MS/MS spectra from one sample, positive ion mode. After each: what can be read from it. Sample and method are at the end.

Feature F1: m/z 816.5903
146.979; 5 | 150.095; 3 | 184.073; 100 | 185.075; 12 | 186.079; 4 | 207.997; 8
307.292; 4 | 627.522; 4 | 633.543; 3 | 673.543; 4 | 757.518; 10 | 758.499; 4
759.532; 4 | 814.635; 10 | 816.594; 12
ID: A weak lead: PC O-40:7;O, C48H84NO8P, [M+H-H2O]+. Elutes at 13.0 min.
Fragment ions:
  207.997 C5H7NO6P+

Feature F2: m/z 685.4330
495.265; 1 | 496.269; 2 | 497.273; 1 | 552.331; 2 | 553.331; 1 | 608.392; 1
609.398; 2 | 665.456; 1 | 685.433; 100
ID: Tentatively Tris(2,4-di-tert-butylphenyl)phosphate, CC(C)(C)c1ccc(OP(=O)(Oc2ccc(C(C)(C)C)cc2C(C)(C)C)Oc2ccc(C(C)(C)C)cc2C(C)(C)C)c(C(C)(C)C)c1 or a related isomer (C42H63O4P, [M+Na]+). Another ion of the same compound would help confirm this. Elutes at 13.0 min.
Fragment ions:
  685.433 precursor
  495.265 C30H40O4P+

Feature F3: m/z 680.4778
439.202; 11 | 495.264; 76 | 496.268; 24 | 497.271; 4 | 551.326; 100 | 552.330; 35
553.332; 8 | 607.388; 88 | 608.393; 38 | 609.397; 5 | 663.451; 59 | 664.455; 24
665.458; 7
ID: [M+NH4]+ of C42H63O4P; best candidate, uncertain: Tris(2,4-di-tert-butylphenyl)phosphate, CC(C)(C)c1ccc(OP(=O)(Oc2ccc(C(C)(C)C)cc2C(C)(C)C)Oc2ccc(C(C)(C)C)cc2C(C)(C)C)c(C(C)(C)C)c1. Likely class: Organic phosphoric acids and derivatives. Elutes at 13.0 min.
Fragment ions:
  663.451 C42H64O4P+ loss of NH3
  607.388 C38H56O4P+ loss of C4H11N
  551.326 C34H48O4P+
  495.264 C30H40O4P+
  439.202 C26H32O4P+
Possible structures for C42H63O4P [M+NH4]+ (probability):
  Tris(2,4-di-tert-butylphenyl)phosphate, CC(C)(C)c1ccc(OP(=O)(Oc2ccc(C(C)(C)C)cc2C(C)(C)C)Oc2ccc(C(C)(C)C)cc2C(C)(C)C)c(C(C)(C)C)c1, p=0.63
  other, p=0.37

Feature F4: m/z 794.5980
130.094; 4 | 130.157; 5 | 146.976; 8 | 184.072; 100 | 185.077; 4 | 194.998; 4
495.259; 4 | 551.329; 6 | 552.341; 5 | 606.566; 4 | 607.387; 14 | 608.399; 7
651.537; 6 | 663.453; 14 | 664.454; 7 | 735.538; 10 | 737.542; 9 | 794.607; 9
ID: C46H85NO7P+; most likely C46H84NO7P as [M+H]+. No structure assigned. Likely class: Glycerophospholipids. This scan alone may not settle the call. Elutes at 13.0 min.
Fragment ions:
  794.607 precursor
  737.542 C43H78O7P+ loss of C3H7N
  663.453 C38H66NO6P+•
  608.399 C34H59NO6P+
  552.341 C30H51NO6P+
  184.072 C5H15NO4P+
  130.157 C8H20N+

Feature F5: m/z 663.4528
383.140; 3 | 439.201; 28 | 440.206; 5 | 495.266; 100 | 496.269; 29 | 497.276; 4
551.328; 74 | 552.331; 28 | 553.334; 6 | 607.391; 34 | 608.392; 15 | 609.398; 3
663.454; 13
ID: The ion is C42H64O4P+. Elutes at 13.0 min.

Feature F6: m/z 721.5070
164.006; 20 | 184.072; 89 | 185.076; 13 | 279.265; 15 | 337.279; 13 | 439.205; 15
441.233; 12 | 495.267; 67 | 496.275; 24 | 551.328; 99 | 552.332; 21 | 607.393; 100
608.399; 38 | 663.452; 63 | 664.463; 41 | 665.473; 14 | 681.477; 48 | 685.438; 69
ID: Ion formula probably C44H70N2O4P+. Another ion of the same compound would help confirm this. Elutes at 13.0 min.
Fragment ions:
  681.477 C42H68NO4P+•
  665.473 C41H66N2O3P+ loss of C3H4O
  664.463 C41H65N2O3P+•
  663.452 C42H64O4P+ loss of C2H6N2
  607.393 C37H56N2O3P+
  279.265 C19H35O+
  184.072 C5H15NO4P+

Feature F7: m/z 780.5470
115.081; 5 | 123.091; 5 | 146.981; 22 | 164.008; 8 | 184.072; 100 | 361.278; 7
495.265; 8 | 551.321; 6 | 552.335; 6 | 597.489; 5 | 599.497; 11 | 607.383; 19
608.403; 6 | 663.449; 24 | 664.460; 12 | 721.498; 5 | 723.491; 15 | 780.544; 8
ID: Probably PC 36:5, C44H78NO8P, as [M+H]+. Elutes at 13.1 min.
Fragment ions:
  780.544 precursor
  723.491 C41H72O8P+ loss of C3H7N
  664.460 C38H67NO6P+
  663.449 C42H64O4P+
  608.403 C34H59NO6P+
  599.497 C39H67O4+
  184.072 C5H15NO4P+
  164.008 C4H7NO4P+

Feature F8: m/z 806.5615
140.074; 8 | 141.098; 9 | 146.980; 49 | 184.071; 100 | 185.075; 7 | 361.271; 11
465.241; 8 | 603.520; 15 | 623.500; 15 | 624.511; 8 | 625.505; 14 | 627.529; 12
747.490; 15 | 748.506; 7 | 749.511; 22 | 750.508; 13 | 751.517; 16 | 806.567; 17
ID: A weak lead: PC 38:6, C46H80NO8P, [M+H]+. Elutes at 13.1 min.
Fragment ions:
  806.567 precursor
  751.517 C43H76O8P+ loss of C3H5N
  750.508 C43H75O8P+•
  747.490 C43H72O8P+ loss of C3H9N
  627.529 C41H71O4+
  361.271 C23H37O3+
  184.071 C5H15NO4P+

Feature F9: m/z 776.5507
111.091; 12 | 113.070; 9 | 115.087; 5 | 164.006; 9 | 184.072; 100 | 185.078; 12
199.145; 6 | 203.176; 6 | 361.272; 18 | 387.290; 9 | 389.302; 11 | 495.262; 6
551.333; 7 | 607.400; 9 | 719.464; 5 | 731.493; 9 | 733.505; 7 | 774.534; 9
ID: Ion formula probably C45H79NO7P+. Elutes at 13.1 min.
Fragment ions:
  733.505 C43H74O7P+ loss of C2H5N
  731.493 C43H72O7P+ loss of C2H7N
  389.302 C25H41O3+
  199.145 C15H19+
  184.072 C5H15NO4P+

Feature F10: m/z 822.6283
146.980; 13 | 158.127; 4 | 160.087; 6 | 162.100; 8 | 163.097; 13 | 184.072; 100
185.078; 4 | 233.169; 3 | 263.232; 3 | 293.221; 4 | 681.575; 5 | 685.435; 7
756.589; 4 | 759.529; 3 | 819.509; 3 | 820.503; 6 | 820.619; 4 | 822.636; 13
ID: Probably PC O-40:5, C48H88NO7P, as [M+H]+. This scan alone may not settle the call. Elutes at 13.1 min.
Fragment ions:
  822.636 precursor
  184.072 C5H15NO4P+
  163.097 C10H13NO+•

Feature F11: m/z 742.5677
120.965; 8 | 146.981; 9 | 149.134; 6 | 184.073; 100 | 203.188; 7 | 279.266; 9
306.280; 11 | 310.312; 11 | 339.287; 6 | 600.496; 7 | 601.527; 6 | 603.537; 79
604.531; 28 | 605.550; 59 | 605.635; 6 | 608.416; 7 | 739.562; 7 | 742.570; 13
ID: The ion is C42H81NO7P+. This scan alone may not settle the call. Elutes at 13.1 min.

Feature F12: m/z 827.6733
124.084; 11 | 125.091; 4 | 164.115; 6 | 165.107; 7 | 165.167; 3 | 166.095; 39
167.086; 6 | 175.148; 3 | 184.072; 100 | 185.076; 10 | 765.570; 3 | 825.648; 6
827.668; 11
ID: A weak lead: PC O-40:3, C48H92NO7P, [M+H]+. The selected precursor is its M+1 isotope peak. Elutes at 13.1 min.

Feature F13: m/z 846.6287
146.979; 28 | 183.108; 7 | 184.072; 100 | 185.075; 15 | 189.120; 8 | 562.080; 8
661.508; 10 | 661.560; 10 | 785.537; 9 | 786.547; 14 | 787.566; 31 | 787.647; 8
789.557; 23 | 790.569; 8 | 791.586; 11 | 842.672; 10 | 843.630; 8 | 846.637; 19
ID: A weak lead: PC O-42:7, C50H88NO7P, [M+H]+. This scan alone may not settle the call. Elutes at 13.1 min.
Fragment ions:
  846.637 precursor
  791.586 C47H84O7P+ loss of C3H5N
  790.569 C46H81NO7P+ loss of C4H8
  789.557 C46H80NO7P+•
  786.547 C47H79O7P+•
  661.508 C37H74O7P+
  184.072 C5H15NO4P+

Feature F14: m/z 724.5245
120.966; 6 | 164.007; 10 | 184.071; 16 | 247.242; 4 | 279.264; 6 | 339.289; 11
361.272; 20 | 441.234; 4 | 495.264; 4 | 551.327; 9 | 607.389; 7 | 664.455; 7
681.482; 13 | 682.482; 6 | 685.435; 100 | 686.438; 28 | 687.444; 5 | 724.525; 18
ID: The ion is C39H76NNaO7P+. Another ion of the same compound would help confirm this. Much of the strong signal is not assigned to this ion. Elutes at 13.1 min.

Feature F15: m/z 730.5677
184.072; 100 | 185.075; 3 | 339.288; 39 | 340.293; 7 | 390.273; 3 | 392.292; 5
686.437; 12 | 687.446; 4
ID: Ion formula probably C41H81NO7P+. Elutes at 13.1 min.
Fragment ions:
  392.292 C27H38NO+
  339.288 C21H39O3+
  184.072 C5H15NO4P+

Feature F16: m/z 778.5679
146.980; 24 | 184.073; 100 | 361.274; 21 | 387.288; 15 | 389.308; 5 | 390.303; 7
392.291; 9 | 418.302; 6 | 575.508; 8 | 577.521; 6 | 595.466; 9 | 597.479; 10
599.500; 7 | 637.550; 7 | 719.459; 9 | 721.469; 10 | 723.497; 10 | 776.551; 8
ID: Ion formula probably C45H81NO7P+. Likely class: Glycerophospholipids. This scan alone may not settle the call. Elutes at 13.2 min.
Fragment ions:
  637.550 C43H73O3+
  599.500 C39H67O4+
  575.508 C34H72O4P+
  418.302 C22H45NO4P+
  387.288 C25H39O3+
  361.274 C26H35N+•

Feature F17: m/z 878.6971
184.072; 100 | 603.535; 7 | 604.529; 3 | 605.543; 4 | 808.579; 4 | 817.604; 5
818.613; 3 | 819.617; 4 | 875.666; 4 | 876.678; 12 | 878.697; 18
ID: C52H97NO7P+; most likely C52H96NO7P as [M+H]+. No structure assigned. Elutes at 13.2 min.
Fragment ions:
  878.697 precursor
  605.543 C39H73O4+
  184.072 C5H15NO4P+

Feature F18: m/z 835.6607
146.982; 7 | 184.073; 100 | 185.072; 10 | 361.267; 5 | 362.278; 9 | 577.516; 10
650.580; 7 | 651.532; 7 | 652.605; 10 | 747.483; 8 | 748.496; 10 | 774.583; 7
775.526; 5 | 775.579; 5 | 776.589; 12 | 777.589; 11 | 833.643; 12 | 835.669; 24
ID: The ion is C47H93N2NaO6P+. This scan alone may not settle the call. Elutes at 13.3 min.
Fragment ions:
  776.589 C44H84NNaO6P+ loss of C3H9N
  146.982 C4H4O4P+

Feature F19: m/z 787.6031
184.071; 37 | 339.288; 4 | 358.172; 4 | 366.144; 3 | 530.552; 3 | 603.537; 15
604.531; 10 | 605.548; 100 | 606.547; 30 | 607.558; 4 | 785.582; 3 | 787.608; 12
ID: Ion formula probably C44H85NO8P+. The selected precursor is its M+1 isotope peak. Elutes at 13.5 min.

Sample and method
Sample origin: Homo sapiens
Acquired on: maXis
Extract: ethyl acetate and methanol
Material: sputum
Clinical group: cystic fibrosis
Method: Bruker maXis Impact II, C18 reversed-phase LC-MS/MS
Data set: Longitudinal CF Sputum Samples
